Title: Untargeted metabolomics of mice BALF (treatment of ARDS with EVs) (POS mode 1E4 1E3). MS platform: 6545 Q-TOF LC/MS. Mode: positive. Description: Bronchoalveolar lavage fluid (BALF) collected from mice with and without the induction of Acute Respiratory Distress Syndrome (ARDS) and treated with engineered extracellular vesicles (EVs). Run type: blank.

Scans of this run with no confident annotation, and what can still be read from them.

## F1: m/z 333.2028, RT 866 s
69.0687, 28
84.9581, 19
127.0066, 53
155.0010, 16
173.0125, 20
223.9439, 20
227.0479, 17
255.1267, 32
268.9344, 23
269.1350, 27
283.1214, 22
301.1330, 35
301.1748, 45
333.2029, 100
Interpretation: Mass differences fit CH4O to 301.1748.

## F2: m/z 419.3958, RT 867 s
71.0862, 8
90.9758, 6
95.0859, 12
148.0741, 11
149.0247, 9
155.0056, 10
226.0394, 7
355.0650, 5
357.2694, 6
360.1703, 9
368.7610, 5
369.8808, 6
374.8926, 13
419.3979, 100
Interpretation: Ion formula probably C25H52N2NaO+. This ion alone may not settle the call.

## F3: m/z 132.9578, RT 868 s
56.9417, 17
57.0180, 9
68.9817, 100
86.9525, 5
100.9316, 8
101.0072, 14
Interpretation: Likely inorganic or metal-containing ion.

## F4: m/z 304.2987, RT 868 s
58.0648, 9 [C3H8N+]
67.0525, 5
81.0695, 3 [C6H9+]
91.0530, 39 [C7H7+]
152.1405, 3
159.1120, 2
200.1099, 3
212.2352, 22 [C14H30N+ (C7H8 lost)]
240.8824, 3
242.9788, 4
251.1990, 2
268.9168, 2
272.9918, 2
304.2986, 100 [C21H38N+ precursor]
Interpretation: Ion formula C21H38N+; adduct and structure open. This scan alone may not settle the call.

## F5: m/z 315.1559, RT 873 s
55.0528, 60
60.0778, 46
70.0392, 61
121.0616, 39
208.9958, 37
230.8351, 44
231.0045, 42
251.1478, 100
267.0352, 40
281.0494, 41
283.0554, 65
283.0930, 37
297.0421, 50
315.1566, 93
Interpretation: No annotation.

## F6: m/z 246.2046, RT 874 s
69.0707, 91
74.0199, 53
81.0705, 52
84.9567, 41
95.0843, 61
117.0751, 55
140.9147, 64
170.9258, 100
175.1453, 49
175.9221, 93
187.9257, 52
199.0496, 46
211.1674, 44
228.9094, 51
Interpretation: Ion formula probably C13H28NO3+. This scan alone may not settle the call. Some main peaks are unassigned, so the spectrum may be mixed.

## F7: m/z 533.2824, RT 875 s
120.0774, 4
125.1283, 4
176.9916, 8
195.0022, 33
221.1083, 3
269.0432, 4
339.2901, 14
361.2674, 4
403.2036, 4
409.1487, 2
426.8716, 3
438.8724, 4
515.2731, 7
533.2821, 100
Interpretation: Mass differences fit H2O to 515.2731.

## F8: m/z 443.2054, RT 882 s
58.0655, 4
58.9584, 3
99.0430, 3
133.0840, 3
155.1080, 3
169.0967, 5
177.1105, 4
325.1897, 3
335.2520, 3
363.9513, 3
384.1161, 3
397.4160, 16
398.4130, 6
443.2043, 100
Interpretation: Not annotated.

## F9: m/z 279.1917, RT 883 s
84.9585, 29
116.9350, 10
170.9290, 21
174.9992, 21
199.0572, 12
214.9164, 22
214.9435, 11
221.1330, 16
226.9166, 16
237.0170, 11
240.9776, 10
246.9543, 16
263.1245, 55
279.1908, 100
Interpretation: Unassigned.

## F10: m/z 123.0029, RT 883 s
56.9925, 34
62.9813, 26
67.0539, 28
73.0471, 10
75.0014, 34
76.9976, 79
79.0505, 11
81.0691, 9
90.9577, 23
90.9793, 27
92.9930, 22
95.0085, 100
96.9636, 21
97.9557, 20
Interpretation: Likely inorganic or metal-containing ion. This scan alone may not settle the call.

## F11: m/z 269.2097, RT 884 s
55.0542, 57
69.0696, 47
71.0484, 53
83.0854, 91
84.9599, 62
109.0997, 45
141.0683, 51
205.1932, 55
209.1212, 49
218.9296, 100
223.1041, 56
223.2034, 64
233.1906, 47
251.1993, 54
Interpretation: Ion formula probably C16H29O3+. This scan alone may not settle the call.

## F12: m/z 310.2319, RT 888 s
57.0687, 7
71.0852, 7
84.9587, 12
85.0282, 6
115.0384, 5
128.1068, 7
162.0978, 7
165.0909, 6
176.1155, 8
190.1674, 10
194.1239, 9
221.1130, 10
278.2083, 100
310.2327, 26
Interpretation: No confident match or formula.

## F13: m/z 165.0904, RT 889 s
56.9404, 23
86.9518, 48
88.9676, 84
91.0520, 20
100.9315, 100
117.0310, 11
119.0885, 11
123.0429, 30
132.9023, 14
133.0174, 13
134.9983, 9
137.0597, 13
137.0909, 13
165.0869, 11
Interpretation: Mass differences fit C2H4 to 137.0597, C3H6 to 123.0429.

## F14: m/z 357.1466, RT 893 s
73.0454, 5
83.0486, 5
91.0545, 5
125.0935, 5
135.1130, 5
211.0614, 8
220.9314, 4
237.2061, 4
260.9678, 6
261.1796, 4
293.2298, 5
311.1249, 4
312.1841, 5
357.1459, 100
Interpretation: Unassigned.

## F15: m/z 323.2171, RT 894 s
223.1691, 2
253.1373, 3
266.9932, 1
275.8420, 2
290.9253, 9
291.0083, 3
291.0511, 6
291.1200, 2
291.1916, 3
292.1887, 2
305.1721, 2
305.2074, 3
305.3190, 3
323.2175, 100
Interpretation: Mass differences fit H2O to 305.2074, CH4O to 291.1916.
